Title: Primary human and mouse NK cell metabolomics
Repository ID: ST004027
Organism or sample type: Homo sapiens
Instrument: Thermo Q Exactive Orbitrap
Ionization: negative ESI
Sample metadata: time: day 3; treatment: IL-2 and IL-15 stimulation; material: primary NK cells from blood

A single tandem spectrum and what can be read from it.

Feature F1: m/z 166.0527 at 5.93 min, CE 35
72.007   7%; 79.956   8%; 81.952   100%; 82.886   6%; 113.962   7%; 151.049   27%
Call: Likely inorganic or metal-containing ion. This scan alone may not settle the call.
